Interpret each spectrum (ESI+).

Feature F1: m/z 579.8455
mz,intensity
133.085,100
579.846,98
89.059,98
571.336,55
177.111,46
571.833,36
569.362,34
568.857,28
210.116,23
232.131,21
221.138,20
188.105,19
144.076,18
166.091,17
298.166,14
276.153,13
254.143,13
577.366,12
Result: By mass alone: 89.059 C4H9O2+. Retention time: 3.6 min.

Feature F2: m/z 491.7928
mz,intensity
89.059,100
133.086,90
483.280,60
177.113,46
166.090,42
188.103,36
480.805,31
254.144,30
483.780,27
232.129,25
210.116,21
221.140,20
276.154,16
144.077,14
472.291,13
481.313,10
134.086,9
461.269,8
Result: By mass alone: 89.059 C4H9O2+. Retention time: 3.4 min.

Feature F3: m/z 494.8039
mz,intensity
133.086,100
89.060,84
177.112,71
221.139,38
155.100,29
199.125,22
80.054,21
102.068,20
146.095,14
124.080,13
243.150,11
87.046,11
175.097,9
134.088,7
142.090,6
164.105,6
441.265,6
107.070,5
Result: By mass alone: 107.070 C4H11O3+, 89.060 C4H9O2+. Retention time: 3.5 min.

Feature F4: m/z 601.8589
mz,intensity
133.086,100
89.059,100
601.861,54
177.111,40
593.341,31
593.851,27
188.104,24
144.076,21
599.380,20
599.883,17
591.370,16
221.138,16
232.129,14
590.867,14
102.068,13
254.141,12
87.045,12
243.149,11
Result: By mass alone: 144.076 C5H10N3O2+, 89.059 C4H9O2+. Retention time: 3.6 min.

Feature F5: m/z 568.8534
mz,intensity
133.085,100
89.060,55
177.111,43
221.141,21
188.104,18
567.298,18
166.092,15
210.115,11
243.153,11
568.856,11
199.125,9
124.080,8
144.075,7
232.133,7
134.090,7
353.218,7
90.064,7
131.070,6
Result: By mass alone: 89.060 C4H9O2+. Retention time: 3.6 min.

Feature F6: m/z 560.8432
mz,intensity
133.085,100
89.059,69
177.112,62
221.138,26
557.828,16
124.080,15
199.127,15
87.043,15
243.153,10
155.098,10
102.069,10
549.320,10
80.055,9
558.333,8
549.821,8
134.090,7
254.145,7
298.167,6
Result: By mass alone: 89.059 C4H9O2+, 87.043 C4H7O2+. Retention time: 3.6 min.

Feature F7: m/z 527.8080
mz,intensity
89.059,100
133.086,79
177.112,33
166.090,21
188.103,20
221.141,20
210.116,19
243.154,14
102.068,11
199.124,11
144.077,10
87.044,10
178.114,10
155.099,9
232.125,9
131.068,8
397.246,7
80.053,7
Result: By mass alone: 89.059 C4H9O2+, 87.044 C4H7O2+. Retention time: 3.5 min.

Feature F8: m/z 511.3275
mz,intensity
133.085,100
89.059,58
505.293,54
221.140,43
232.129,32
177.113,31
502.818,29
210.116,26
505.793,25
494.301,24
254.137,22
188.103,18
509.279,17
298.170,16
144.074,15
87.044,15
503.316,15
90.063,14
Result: Tentative composition C28H47O8+. This scan alone may not settle the call. Retention time: 3.5 min.

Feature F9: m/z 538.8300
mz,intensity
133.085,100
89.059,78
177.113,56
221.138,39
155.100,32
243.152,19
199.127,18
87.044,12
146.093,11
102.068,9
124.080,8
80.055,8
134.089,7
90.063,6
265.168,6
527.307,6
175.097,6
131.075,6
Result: By mass alone: 89.059 C4H9O2+, 87.044 C4H7O2+. Retention time: 3.5 min.

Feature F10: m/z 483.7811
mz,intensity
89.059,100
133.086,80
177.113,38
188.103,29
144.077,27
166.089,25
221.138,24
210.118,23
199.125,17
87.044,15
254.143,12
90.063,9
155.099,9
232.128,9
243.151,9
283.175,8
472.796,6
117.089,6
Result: By mass alone: 89.059 C4H9O2+, 87.044 C4H7O2+. Retention time: 3.4 min.

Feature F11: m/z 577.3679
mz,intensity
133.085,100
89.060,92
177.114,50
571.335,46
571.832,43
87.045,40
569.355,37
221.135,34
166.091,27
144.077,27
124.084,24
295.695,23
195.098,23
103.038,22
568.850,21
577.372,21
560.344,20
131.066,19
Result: By mass alone: 103.038 C4H7O3+, 89.060 C4H9O2+. Retention time: 3.6 min.

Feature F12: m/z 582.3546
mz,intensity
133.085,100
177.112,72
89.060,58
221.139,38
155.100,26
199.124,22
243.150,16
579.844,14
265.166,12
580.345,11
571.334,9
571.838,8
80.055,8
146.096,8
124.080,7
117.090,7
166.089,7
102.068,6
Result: By mass alone: 146.096 C10H12N+, 89.060 C4H9O2+. Retention time: 3.6 min.

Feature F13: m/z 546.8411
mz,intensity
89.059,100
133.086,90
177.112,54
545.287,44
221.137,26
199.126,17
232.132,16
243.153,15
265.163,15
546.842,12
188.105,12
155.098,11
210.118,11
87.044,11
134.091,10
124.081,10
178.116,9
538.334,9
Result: By mass alone: 89.059 C4H9O2+, 87.044 C4H7O2+. Retention time: 3.5 min.

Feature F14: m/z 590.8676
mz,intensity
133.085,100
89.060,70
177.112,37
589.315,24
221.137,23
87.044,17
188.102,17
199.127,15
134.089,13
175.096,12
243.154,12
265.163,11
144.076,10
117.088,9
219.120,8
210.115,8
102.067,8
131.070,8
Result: By mass alone: 89.060 C4H9O2+, 87.044 C4H7O2+. Retention time: 3.6 min.

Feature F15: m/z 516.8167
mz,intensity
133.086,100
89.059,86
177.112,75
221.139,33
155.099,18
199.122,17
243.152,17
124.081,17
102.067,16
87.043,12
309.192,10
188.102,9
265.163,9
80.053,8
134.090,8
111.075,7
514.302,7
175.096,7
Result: By mass alone: 89.059 C4H9O2+, 87.043 C4H7O2+. Retention time: 3.5 min.

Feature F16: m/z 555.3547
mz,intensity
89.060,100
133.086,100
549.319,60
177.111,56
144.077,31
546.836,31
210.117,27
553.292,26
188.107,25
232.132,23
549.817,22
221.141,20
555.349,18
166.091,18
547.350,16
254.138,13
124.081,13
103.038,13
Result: Tentative composition C30H51O9+. This scan alone may not settle the call. Retention time: 3.6 min.

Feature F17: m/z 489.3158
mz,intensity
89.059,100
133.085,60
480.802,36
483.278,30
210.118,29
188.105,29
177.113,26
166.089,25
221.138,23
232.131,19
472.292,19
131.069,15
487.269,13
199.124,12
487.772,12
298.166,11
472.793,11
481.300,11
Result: By mass alone: 89.059 C4H9O2+. Retention time: 3.4 min.

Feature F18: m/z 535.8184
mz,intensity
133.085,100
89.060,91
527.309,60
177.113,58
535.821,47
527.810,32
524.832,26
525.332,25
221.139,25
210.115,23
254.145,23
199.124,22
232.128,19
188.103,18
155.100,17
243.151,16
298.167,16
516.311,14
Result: By mass alone: 89.060 C4H9O2+. Retention time: 3.5 min.

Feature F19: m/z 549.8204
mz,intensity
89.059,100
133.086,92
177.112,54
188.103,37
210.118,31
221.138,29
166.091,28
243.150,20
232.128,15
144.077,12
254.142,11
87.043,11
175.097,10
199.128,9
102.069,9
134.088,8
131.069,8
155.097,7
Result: By mass alone: 89.059 C4H9O2+, 87.043 C4H7O2+. Retention time: 3.5 min.

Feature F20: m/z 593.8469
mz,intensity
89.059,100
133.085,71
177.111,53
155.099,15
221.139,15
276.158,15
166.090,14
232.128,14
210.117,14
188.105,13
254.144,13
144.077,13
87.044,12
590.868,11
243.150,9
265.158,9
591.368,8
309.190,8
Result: By mass alone: 89.059 C4H9O2+, 87.044 C4H7O2+. Retention time: 3.6 min.

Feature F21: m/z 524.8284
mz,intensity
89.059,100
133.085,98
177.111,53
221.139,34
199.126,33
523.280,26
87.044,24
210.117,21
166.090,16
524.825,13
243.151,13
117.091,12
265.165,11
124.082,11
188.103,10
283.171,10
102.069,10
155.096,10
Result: By mass alone: 117.091 C6H13O2+, 89.059 C4H9O2+, 87.044 C4H7O2+. Retention time: 3.5 min.

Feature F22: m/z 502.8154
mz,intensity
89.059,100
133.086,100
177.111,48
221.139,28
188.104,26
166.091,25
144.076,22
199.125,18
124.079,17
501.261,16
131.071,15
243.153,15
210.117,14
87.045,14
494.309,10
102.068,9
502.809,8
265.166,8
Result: By mass alone: 89.059 C4H9O2+, 87.045 C4H7O2+. Retention time: 3.5 min.

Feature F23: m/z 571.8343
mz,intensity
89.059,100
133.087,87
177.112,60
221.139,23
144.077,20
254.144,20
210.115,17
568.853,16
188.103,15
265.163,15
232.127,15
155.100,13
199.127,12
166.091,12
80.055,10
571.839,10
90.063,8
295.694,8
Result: By mass alone: 89.059 C4H9O2+. Retention time: 3.6 min.

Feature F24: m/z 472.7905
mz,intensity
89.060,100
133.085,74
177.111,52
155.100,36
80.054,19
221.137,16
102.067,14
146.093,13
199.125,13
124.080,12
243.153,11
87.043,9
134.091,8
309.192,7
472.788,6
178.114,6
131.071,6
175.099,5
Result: By mass alone: 131.071 C6H11O3+, 89.060 C4H9O2+, 87.043 C4H7O2+. Retention time: 3.4 min.

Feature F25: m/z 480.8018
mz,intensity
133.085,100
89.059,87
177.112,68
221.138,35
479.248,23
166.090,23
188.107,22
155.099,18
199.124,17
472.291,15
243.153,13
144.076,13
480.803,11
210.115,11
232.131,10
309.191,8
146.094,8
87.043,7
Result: By mass alone: 144.076 C5H10N3O2+, 89.059 C4H9O2+, 87.043 C4H7O2+. Retention time: 3.4 min.

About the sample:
Organism: Homo sapiens
Mass spectrometer: maXis impact HD
Material: stool (fecal swab)
Method: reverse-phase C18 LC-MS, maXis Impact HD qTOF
Extract: 90% ethanol-water
Project: American Gut Phase 1 - Metabolomics
Accession: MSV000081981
